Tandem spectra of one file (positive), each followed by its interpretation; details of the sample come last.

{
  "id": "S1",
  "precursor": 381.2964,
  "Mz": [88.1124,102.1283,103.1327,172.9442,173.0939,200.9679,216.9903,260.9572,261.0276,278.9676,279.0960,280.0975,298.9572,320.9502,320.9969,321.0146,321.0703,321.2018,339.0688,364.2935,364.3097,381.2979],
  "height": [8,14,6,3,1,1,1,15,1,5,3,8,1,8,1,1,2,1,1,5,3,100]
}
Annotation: Fragments with one fitting formula: 102.1283 C6H16N+, 88.1124 C5H14N+. tR 832 s.

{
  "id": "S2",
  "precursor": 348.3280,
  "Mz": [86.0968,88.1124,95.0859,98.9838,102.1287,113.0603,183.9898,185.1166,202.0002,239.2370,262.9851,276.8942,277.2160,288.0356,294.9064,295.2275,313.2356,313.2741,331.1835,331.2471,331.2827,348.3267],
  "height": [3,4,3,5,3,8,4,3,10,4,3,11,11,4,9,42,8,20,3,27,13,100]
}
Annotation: Ion formula probably C23H42NO+. tR 844 s.

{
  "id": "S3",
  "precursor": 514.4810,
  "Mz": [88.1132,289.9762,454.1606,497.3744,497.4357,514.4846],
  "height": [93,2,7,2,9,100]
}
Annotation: Fragments with one fitting formula: 88.1132 C5H14N+. Ranked ion formulas (unconfirmed): C31H64NO4+ 0.44. tR 819 s.

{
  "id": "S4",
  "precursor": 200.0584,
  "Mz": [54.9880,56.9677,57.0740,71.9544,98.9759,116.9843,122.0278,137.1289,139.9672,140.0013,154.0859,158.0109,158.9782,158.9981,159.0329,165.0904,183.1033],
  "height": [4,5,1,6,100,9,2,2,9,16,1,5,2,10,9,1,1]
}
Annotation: Probably not a sample metabolite as such: calcium adduct ion, CaC7H14NO3+. Confidence 0.58. tR 688 s.

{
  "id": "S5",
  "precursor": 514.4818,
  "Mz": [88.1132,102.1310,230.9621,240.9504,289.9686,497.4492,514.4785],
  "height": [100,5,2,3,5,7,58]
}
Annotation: Fragments with one fitting formula: 88.1132 C5H14N+. Ranked ion formulas (unconfirmed): C31H64NO4+ 0.63. tR 910 s.

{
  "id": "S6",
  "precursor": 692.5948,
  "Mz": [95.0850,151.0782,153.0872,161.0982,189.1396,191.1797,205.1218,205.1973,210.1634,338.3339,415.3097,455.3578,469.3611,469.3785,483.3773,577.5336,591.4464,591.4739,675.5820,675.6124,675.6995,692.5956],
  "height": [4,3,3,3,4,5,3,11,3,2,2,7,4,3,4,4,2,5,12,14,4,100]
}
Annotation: Fragments with one fitting formula: 95.0850 C7H11+. tR 591 s.

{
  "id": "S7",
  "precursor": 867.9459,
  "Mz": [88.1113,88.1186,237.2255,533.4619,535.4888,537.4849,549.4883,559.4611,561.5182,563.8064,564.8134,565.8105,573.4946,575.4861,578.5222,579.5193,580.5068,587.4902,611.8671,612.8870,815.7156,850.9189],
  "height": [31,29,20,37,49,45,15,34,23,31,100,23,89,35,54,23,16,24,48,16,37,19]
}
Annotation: Losses from the precursor: NH3 to 850.9189. Fragments with one fitting formula: 88.1113 C5H14N+. tR 606 s.

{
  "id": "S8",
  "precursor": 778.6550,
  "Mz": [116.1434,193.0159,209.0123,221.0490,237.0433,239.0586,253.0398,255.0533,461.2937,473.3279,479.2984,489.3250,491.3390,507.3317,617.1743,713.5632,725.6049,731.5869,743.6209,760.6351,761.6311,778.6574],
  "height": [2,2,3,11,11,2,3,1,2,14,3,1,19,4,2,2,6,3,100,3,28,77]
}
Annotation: Losses from the precursor: NH3 to 761.6311, H2O + NH3 to 743.6209. tR 804 s.

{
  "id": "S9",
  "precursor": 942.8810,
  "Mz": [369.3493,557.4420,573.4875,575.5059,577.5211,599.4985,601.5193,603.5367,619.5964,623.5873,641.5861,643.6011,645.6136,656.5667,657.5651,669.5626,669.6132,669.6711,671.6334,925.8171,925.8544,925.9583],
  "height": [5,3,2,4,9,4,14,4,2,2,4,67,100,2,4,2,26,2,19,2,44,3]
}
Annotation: Losses from the precursor: NH3 to 925.8544. Ion formula probably C61H116NO5+. Confidence 0.58. tR 679 s.

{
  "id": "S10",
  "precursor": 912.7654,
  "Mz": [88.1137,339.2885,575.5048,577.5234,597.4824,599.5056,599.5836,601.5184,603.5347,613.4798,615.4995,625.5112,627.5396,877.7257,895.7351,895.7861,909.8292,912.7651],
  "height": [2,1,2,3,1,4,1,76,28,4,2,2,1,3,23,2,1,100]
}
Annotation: Ion formula probably C57H102NO7+. tR 592 s.

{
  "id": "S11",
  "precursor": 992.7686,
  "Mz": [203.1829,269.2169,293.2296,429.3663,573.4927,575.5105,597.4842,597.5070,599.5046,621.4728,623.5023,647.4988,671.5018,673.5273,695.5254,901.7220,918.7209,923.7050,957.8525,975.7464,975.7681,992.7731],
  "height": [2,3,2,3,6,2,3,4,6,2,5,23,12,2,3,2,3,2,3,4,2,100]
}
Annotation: Losses from the precursor: NH3 to 975.7464. The ion is C65H102NO6+. Likely class: Glycerolipids. Confidence 0.93. tR 592 s.

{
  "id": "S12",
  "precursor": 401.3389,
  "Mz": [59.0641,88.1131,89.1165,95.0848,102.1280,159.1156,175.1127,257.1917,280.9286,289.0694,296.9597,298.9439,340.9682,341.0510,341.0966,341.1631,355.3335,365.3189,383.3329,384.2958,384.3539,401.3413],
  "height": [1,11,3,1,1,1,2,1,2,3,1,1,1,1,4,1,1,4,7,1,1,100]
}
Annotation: Losses from the precursor: 2 H2O to 365.3189. The ion is C27H45O2+. A better scan would help confirm this. tR 741 s.

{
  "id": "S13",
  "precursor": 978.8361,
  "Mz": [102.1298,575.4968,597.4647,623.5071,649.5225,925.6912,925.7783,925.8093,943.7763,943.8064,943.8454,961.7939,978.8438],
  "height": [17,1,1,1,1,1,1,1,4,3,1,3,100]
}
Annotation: Ion formula probably C63H110NO6+. What was isolated is the M+2 isotope of that ion. tR 596 s.

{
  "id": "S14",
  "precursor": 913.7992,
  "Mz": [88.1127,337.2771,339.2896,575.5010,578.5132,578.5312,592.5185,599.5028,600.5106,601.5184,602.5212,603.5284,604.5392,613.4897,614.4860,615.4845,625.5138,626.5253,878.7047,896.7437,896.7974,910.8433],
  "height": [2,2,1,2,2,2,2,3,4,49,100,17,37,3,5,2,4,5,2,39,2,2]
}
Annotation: Ion formula probably C58H106NO6+. What was isolated is the M+1 isotope of that ion. tR 592 s.

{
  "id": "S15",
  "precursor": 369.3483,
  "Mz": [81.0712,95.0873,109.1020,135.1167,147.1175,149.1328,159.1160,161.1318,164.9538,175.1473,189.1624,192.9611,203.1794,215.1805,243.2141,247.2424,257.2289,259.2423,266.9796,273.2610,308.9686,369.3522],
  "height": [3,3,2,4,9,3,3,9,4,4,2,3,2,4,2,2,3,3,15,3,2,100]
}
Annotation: Fragments with one fitting formula: 149.1328 C11H17+, 147.1175 C11H15+, 135.1167 C10H15+, 109.1020 C8H13+. tR 769 s.

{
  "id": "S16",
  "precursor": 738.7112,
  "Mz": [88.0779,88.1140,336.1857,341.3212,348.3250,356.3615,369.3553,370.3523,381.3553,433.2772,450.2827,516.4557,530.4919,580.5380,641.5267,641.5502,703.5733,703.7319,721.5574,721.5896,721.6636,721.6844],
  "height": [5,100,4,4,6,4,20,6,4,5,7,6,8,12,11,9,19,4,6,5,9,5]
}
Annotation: Ion formula probably C50H92NO2+. tR 663 s.

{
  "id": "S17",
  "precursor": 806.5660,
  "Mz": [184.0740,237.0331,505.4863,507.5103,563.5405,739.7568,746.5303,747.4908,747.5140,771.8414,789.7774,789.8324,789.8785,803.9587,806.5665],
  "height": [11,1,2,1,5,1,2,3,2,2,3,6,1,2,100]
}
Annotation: Losses from the precursor: C3H9N to 747.4908. Ion C46H81NO8P+, likely [M+H]+ of C46H80NO8P; structure open. Confidence 0.73. tR 671 s.

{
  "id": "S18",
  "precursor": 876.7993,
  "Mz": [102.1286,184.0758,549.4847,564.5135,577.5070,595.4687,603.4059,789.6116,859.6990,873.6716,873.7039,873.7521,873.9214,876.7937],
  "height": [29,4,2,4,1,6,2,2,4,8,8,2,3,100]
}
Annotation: Ion formula probably C55H106NO6+. Confidence 0.52. tR 594 s.

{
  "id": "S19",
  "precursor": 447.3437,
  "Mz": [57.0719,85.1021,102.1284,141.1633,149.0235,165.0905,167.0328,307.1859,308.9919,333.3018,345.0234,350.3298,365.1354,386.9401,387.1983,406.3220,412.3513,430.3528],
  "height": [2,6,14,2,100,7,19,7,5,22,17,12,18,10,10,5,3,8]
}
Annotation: Fragments with one fitting formula: 102.1284 C6H16N+, 85.1021 C6H13+. tR 795 s.

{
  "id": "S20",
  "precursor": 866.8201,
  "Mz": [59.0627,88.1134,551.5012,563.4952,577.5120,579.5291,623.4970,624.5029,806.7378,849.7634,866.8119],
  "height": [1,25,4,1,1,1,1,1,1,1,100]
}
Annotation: Ion formula probably C54H108NO6+. tR 622 s.

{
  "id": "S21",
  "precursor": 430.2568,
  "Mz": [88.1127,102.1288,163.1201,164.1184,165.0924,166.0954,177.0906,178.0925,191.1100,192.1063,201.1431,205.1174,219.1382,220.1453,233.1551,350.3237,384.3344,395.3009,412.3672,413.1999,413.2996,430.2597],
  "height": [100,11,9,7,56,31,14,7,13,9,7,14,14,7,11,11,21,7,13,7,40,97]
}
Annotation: Fragments with one fitting formula: 102.1288 C6H16N+, 88.1127 C5H14N+. tR 696 s.

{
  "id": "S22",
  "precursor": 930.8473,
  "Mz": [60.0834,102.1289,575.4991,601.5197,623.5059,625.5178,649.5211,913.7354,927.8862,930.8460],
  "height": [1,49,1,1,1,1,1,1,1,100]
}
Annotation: Ion formula probably C59H112NO6+. Likely class: Glycerolipids. Confidence 0.81. tR 613 s.

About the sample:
Sample metadata: method: reversed phase LC-QTOF; run type: pooled QC
Dataset: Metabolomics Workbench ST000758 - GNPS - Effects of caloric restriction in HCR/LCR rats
